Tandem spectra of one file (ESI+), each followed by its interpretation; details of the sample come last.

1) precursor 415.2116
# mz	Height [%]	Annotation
229.0847	3.91
215.0721	11.05
201.1654	8.31
199.1506	3.67
194.0561	4.28
193.0491	40.75	C10H9O4+
187.0750	3.51
187.0386	3.60
175.0364	7.82
173.1331	4.53
164.0427	7.15
163.0385	100.00
159.1156	6.62	C12H15+
151.1117	4.53	C10H15O+
149.0958	8.44	C10H13O+
147.1148	8.41
145.1003	9.05	C11H13+
135.1166	7.39	C10H15+
133.0995	17.83
131.0830	4.56
123.0811	3.73
121.1010	15.65	C9H13+
119.0838	5.30
111.0805	3.45
109.1020	3.54
107.0864	3.39
105.0702	5.17	C8H9+
81.0693	3.36
Call: C24H31O6+; most likely C24H30O6 as [M+H]+. No structure assigned. It comes off at 5.5 min.

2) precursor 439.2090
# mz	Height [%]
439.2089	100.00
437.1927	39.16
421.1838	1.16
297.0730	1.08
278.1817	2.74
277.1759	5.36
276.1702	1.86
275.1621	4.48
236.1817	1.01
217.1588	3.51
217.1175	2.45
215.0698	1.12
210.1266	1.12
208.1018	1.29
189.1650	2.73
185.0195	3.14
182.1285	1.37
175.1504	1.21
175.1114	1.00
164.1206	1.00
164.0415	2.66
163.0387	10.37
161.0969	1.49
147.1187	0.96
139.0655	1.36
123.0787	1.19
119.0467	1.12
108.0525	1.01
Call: C24H32NaO6+; most likely C24H32O6 as [M+Na]+. No structure assigned. It comes off at 5.7 min.

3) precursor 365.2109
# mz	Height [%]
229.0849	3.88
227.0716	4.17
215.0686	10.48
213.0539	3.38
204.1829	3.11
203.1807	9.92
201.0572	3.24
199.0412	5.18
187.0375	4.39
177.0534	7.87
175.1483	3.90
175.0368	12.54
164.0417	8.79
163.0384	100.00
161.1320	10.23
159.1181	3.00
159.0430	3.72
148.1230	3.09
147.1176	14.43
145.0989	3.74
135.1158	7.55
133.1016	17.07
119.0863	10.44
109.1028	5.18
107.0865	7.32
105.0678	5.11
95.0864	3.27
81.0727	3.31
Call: Fragments with one fitting formula: 161.1320 C12H17+. No confident formula. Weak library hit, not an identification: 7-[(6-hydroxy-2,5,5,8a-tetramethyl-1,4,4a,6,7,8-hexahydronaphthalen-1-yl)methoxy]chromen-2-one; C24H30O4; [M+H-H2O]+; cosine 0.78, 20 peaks. It comes off at 5.7 min.

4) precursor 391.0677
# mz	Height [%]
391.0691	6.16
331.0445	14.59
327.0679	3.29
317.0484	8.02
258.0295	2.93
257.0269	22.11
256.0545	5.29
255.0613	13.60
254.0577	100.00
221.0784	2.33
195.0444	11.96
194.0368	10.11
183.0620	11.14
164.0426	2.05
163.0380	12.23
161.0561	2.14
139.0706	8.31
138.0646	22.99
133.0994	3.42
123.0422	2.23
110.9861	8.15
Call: Formula candidates: C14H14F3N4O4S+, score 0.09. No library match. It comes off at 5.6 min.

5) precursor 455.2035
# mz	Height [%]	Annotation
455.2031	100.00	C24H32NaO7+ precursor
453.1875	22.25
437.2005	1.99
436.1815	2.06
435.1777	4.75
313.1037	2.02
294.1800	4.46
293.1722	7.45	C15H26NaO4+ (loss of C9H6O3)
292.1637	2.37
291.1584	6.35	C17H23O4+ (loss of C7H9NaO3)
255.0638	4.81	C15H11O4+
225.1101	3.27
224.1337	8.30
223.1308	85.30	C11H20NaO3+
215.0311	1.86
181.0860	1.82
163.0385	6.21
133.0630	2.71
125.0579	2.51
Call: Tentative composition C24H32NaO7+. It comes off at 5.5 min.

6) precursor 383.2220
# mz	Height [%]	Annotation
383.2228	12.43	C24H31O4+ precursor
381.2096	7.89
221.1931	5.83
204.1851	4.31
203.1779	29.54
177.1655	5.87
175.1471	7.28	C13H19+
165.1279	5.80	C11H17O+
164.1494	6.56
164.0400	9.30
163.1492	34.01
163.0381	100.00
161.1307	22.07
159.1193	7.47
151.1109	8.54	C10H15O+
147.1165	25.93	C11H15+
145.0980	6.18
135.1149	13.00
133.1014	24.89
123.1163	5.37	C9H15+
121.1005	20.29	C9H13+
119.0849	26.76	C9H11+
108.0891	4.46
107.0846	16.39	C8H11+
105.0687	6.75	C8H9+
95.0856	14.83	C7H11+
93.0705	6.90	C7H9+
91.0546	4.42	C7H7+
Call: Likely C=C1CCC2C(C)(C)C(O)CCC2(C)C1COc1ccc2ccc(=O)oc2c1 or a close isomer (C24H30O4, [M+H]+). Class: Coumarins and derivatives. It comes off at 5.6 min.
Possible structures for C24H30O4 [M+H]+ (probability): 0.17 C=C1CCC2C(C)(C)C(O)CCC2(C)C1COc1ccc2ccc(=O)oc2c1; 0.15 Farnesiferol B, C=C1CCC(O)C(C)(C)C1CCC(C)=CCOc1ccc2ccc(=O)oc2c1; 0.07 C=C1CC(C)(C)C2CC(O)CCC2(C)C1COc1ccc2ccc(=O)oc2c1; 0.04 CC1=CC2C(C)(C)CC(O)CC2(C)CC1COc1ccc2ccc(=O)oc2c1; 0.04 CC1=CCC2C(CCC(O)C2(C)C)C1(C)COc1ccc2ccc(=O)oc2c1; 0.53 none of these

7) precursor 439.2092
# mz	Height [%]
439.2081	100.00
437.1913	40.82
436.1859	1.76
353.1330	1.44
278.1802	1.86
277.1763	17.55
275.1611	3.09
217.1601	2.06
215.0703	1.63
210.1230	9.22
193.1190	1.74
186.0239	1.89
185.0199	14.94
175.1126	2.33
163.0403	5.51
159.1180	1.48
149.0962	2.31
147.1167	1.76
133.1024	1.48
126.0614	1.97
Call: C24H32NaO6+; most likely C24H32O6 as [M+Na]+. No structure assigned. It comes off at 5.7 min.

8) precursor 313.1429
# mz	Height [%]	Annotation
231.0625	9.29
213.0505	18.70
203.0703	8.92	C12H11O3+ (loss of C7H10O)
189.0543	9.47	C11H9O3+ (loss of C8H12O)
187.0717	9.10
187.0406	17.46
179.0328	18.26	C9H7O4+ (loss of C10H14)
175.0388	57.96	C10H7O3+ (loss of C9H14O)
173.0600	11.33	C11H9O2+ (loss of C8H12O2)
164.0381	9.10
163.0390	100.00
159.0439	9.16	C10H7O2+ (loss of C9H14O2)
149.0568	12.94
147.0427	17.03
145.0264	24.52
137.0591	9.66	C8H9O2+ (loss of C11H12O2)
131.0501	9.91
121.0609	10.65
119.0842	11.08
119.0497	16.41	C8H7O+ (loss of C11H14O3)
109.1016	10.77	C8H13+
109.0645	8.42	C7H9O+
107.0866	13.26
105.0678	11.77
93.0701	23.66	C7H9+
91.0541	10.03	C7H7+
81.0702	11.08	C6H9+
79.0532	9.84	C6H7+
Call: Tentative composition C19H21O4+. A better scan would help confirm this. It comes off at 5.5 min.

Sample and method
Source given for the study: food metagenome
Acquired on: maXis
Method: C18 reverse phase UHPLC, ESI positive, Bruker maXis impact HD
Extract: ethanol-water (19:1)
Setting: solid material, frozen
Food category: food_source_plant
Material: Asafoetida_powder
Project: GFOP - Food - Beverage - Data set 1
